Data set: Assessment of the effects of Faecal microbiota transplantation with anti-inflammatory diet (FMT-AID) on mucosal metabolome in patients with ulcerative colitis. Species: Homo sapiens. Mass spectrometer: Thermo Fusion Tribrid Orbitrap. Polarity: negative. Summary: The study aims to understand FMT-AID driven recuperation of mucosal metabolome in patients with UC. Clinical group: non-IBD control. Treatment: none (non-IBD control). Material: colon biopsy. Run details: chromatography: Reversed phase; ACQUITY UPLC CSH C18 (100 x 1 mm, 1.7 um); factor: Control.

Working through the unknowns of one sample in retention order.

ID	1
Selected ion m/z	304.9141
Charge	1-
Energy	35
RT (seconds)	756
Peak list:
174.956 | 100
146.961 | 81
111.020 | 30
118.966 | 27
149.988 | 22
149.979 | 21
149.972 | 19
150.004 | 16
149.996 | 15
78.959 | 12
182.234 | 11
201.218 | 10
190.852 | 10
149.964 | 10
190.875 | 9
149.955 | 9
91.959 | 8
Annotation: Reads as inorganic or metal-containing ion. Confidence 0.80.

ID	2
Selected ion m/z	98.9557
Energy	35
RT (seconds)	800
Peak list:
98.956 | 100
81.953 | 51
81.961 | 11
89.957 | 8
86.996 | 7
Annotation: Reads as inorganic or metal-containing ion. Confidence 0.65. The spectrum may be mixed.

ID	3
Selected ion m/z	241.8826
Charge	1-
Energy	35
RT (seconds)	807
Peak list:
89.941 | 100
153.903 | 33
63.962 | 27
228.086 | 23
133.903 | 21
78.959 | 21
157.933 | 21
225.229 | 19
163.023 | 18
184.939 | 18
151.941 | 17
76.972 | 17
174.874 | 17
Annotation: Reads as inorganic or metal-containing ion. Confidence 0.65.

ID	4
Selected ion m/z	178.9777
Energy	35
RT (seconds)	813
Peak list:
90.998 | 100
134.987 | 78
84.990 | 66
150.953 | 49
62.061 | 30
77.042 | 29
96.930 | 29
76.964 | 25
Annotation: Reads as inorganic or metal-containing ion. Confidence 0.80. The spectrum may be mixed.

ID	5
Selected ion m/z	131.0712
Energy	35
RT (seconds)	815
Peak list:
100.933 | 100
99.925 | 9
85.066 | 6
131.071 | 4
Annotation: Reads as inorganic or metal-containing ion. Confidence 0.80. The spectrum may be mixed.

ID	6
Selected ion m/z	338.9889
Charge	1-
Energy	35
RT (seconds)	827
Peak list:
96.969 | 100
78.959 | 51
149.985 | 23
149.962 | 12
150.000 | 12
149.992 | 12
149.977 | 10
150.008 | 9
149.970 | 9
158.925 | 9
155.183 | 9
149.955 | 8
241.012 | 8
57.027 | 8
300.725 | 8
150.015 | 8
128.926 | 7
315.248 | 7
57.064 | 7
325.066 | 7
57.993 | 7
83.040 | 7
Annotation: [M-H]- of C6H14O12P2; a weak lead is Fosfructose, O=P(O)(O)OCC1OC(O)(COP(=O)(O)O)C(O)C1O or something close to it. A better scan would help confirm this. Confidence 0.52.
Peaks: m/z 78.959 O3P-; m/z 96.969 H2O4P-; m/z 241.012 C6H10O8P-
Ranked candidates for C6H14O12P2 [M-H]-: Fructose 2,6-bisphosphate, O=P(O)(O)OCC1OC(CO)(OP(=O)(O)O)C(O)C1O: 0.30; Fosfructose, O=P(O)(O)OCC1OC(O)(COP(=O)(O)O)C(O)C1O: 0.09; Glucose-1,6-diphosphate, O=P(O)(O)OCC1OC(OP(=O)(O)O)C(O)C(O)C1O: 0.07; 1,6-di-O-phosphono-fructose, O=C(COP(=O)(O)O)C(O)C(O)C(O)COP(=O)(O)O: 0.04; not listed: 0.50

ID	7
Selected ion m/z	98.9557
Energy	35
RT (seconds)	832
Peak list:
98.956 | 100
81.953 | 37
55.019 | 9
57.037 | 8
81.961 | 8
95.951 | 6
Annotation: Reads as inorganic or metal-containing ion. Confidence 0.65.

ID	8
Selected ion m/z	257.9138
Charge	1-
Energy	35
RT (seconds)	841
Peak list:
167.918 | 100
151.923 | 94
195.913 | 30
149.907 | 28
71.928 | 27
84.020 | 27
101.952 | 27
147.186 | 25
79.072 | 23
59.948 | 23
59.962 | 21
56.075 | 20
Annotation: Reads as inorganic or metal-containing ion. Confidence 0.80.
